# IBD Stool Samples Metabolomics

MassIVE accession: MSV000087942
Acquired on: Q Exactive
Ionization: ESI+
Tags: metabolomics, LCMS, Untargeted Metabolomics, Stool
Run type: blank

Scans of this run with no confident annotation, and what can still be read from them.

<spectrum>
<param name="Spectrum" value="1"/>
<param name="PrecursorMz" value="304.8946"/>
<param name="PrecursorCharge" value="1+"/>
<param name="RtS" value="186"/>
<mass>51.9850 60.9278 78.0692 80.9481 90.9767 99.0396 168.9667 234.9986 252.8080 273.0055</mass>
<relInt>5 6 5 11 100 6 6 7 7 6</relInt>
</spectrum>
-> Likely inorganic or metal-containing ion.

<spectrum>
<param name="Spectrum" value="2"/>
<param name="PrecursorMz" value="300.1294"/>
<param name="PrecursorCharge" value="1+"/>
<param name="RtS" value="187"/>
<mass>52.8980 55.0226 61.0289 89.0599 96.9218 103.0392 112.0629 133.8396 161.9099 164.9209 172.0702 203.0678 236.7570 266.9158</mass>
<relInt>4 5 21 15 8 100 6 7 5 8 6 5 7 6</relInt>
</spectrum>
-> Small ions: 103.0392 C4H7O3+, 89.0599 C4H9O2+, 61.0289 C2H5O2+. Formula candidates: C10H22NO9+ (score 0.32, explains 40%).

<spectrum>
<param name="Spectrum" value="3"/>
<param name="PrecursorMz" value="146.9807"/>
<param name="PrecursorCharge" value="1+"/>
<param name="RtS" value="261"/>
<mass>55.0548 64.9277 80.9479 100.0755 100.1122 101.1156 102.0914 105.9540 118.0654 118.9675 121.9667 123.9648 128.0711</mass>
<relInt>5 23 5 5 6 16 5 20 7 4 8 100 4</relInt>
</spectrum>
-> Likely inorganic or metal-containing ion.

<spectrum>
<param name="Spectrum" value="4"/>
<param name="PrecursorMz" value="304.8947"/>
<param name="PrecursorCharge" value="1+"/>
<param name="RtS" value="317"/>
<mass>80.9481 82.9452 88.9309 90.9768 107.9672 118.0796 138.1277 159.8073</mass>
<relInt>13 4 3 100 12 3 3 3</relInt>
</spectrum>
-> Likely inorganic or metal-containing ion. A better scan would help confirm this.

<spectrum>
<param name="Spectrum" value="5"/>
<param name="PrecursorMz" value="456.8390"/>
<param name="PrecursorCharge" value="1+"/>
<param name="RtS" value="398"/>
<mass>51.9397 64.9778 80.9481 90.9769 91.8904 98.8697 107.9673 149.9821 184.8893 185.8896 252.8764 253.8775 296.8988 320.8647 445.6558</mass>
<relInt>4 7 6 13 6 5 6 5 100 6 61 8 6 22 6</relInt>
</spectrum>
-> Likely inorganic or metal-containing ion.

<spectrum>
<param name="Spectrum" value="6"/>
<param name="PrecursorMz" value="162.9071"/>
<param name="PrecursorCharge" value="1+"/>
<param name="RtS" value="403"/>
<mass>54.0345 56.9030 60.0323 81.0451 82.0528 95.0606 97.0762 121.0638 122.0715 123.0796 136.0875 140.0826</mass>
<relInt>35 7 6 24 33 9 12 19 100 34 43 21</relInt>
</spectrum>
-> No annotation.

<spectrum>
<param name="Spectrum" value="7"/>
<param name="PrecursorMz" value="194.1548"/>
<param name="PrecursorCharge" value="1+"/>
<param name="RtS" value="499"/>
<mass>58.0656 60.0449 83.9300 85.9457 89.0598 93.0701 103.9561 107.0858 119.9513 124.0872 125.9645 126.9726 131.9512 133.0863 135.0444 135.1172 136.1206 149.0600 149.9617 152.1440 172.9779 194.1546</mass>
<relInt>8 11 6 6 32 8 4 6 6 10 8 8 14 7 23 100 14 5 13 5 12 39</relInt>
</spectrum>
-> Likely formula C12H19NO ([M+H]+, ion C12H20NO+). A better scan would help confirm this.
